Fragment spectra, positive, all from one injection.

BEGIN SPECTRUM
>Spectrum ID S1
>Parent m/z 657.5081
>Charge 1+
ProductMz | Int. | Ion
60.0457 | 12 | 
68.0555 | 52 | 
79.0533 | 75 | C6H7+
123.1161 | 62 | C9H15+
269.2446 | 123 | 
308.2965 | 56 | 
317.2122 | 8 | 
319.2232 | 275 | C18H32NaO3+
321.2390 | 60 | C18H34NaO3+
342.3063 | 17 | 
375.2503 | 153 | 
488.1714 | 18 | 
505.3259 | 72 | 
594.4658 | 21 | 
640.5324 | 41 | 
655.5060 | 15 | 
657.5060 | 999 | C39H70NaO6+ (precursor)
END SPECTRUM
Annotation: Best ion formula, uncertain: C39H70NaO6+. tR 10.9 min.

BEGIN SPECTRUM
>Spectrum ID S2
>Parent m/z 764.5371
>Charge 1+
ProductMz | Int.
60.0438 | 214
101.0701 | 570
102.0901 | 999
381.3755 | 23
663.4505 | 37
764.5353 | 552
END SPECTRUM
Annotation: By mass alone: 101.0701 C4H9N2O+, 60.0438 C2H6NO+. tR 11.1 min.

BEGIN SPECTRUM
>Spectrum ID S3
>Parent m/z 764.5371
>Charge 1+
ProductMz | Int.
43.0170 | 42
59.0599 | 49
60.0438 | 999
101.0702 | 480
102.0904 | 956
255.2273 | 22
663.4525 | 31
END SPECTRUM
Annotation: By mass alone: 101.0702 C4H9N2O+, 60.0438 C2H6NO+. tR 11.1 min.

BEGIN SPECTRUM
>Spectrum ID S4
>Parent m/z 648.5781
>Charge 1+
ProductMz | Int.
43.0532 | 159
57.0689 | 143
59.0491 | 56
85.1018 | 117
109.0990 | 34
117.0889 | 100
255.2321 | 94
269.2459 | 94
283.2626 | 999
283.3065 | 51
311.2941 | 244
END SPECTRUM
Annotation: Formula candidates: C41H78NO2S+ (score 0.53, explains 53%). If C41H78NO2S+: main product ions: 311.2941 C20H39O2+, 283.2626 C18H35O2+, 269.2459 C17H33O2+, 255.2321 C16H31O2+, 85.1018 C6H13+, 59.0491 C3H7O+, 57.0689 C4H9+, 43.0532 C3H7+. tR 11.1 min.

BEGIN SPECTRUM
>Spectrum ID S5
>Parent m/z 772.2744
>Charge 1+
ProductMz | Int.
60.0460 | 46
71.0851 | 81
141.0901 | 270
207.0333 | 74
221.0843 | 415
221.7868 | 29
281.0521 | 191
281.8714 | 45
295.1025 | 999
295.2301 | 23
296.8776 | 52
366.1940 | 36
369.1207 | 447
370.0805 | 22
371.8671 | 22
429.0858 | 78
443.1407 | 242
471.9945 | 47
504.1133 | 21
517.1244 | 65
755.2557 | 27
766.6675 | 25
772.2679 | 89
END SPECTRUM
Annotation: Reads as siloxane background ion. tR 11.1 min.

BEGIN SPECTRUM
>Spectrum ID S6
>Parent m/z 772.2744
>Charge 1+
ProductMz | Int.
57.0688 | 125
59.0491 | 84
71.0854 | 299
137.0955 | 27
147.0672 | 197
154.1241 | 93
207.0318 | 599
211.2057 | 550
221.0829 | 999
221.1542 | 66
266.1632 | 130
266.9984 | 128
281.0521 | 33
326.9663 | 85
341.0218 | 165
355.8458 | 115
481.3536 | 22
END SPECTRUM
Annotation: Reads as siloxane background ion. A better scan would help confirm this. tR 11.1 min.

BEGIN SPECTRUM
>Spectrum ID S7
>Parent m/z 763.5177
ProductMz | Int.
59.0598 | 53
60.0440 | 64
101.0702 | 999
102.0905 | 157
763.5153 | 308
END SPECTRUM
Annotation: By mass alone: 101.0702 C4H9N2O+, 60.0440 C2H6NO+, 59.0598 C2H7N2+. tR 11.1 min.

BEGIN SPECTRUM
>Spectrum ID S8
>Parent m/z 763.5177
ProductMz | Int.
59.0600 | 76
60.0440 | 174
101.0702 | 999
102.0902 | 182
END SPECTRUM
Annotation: By mass alone: 101.0702 C4H9N2O+, 60.0440 C2H6NO+, 59.0600 C2H7N2+. tR 11.1 min.

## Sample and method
Mass spectrometer: 6545 Q-TOF LC/MS
This injection: run type: blank
Study: Production of fungal quinones - problems and prospects MS data
